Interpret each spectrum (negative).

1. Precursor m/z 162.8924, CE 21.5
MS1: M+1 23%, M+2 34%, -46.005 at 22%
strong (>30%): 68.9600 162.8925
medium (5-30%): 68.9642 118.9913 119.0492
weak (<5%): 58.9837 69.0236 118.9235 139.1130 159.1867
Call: Likely inorganic or metal-containing ion. Elutes at 744 s.

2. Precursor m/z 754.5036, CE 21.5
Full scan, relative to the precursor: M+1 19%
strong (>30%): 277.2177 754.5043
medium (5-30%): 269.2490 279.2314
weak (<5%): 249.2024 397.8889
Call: Tentatively CCC=CCC=CCC=CCCCCCCCC(=O)OC(COC(=O)CCCCCCCCCCC)COP(=O)(O)OCCNC(=O)CCCCC or a related isomer (C41H74NO9P, [M-H]-). Likely class: Glycerophospholipids. Elutes at 750 s.
Peak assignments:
- 269.2490 = C17H33O2-
- 277.2177 = C18H29O2-
- 754.5043 = precursor

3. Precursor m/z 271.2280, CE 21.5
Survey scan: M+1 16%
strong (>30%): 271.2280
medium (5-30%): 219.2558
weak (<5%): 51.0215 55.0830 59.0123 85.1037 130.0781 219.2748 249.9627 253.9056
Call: Ion formula probably C16H31O3-. A better scan would help confirm this. Elutes at 748 s.

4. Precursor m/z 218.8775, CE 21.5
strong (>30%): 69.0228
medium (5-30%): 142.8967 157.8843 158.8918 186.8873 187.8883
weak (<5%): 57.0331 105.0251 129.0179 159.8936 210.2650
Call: Likely inorganic or metal-containing ion. A better scan would help confirm this. Elutes at 752 s.

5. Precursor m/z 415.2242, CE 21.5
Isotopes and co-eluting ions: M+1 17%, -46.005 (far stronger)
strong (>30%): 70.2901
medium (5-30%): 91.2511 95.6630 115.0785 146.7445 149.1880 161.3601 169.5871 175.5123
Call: Ion formula probably C23H31N2O5-. Another ion of the same compound would help confirm this. Some main peaks are unassigned, so the spectrum may be mixed. Elutes at 761 s.

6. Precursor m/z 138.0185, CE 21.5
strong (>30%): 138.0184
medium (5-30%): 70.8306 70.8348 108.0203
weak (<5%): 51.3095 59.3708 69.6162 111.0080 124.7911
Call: Likely inorganic or metal-containing ion. A better scan would help confirm this. Elutes at 746 s.

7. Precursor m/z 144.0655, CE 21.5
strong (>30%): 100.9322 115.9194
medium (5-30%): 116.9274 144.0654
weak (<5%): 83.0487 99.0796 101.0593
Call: Likely inorganic or metal-containing ion. Elutes at 749 s.

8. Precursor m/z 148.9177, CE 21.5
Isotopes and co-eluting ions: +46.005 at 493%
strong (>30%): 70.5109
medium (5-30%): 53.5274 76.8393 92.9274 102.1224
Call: Likely inorganic or metal-containing ion. A better scan would help confirm this. Elutes at 751 s.

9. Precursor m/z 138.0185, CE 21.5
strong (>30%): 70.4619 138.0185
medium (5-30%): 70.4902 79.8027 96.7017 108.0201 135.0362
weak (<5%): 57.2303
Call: Likely inorganic or metal-containing ion. A better scan would help confirm this. Elutes at 757 s.

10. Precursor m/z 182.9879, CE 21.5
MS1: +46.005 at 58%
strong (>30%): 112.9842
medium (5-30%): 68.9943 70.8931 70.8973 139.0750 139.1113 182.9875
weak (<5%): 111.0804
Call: Likely inorganic or metal-containing ion. A better scan would help confirm this. Elutes at 746 s.

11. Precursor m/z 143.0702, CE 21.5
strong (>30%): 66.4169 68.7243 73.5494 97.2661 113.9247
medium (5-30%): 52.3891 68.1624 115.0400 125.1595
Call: Likely inorganic or metal-containing ion. A better scan would help confirm this. The spectrum may be mixed. Elutes at 751 s.

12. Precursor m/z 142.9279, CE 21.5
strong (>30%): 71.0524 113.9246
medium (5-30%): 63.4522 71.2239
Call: Likely inorganic or metal-containing ion. A better scan would help confirm this. The spectrum may be mixed. Elutes at 758 s.

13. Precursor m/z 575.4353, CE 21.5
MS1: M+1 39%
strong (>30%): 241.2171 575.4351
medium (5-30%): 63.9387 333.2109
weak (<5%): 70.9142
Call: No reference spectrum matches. Tentative formulas, best first: C32H63O6S-, score 0.30. Elutes at 744 s.

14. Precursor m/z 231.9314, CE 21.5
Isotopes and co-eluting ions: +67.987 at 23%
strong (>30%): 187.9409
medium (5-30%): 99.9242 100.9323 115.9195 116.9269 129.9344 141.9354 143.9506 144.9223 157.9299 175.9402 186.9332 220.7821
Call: Likely inorganic or metal-containing ion. Elutes at 746 s.

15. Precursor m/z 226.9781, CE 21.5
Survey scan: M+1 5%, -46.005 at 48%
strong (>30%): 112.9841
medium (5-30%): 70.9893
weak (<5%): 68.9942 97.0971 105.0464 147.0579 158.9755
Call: Likely inorganic or metal-containing ion. A better scan would help confirm this. Elutes at 744 s.

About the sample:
Source: Solanum lycopersicum
Mass spectrometer: Thermo Q Exactive Plus Orbitrap
Sample metadata: extract: isopropanol/chloroform/methanol lipid extraction; treatment: hypoxia (48 h waterlogging); strain: Moneymaker; material: roots; method: C30 reversed phase, negative mode; chromatography: Reversed phase; Thermo Accucore C30 (150 x 2.1mm,2.6um)
Project: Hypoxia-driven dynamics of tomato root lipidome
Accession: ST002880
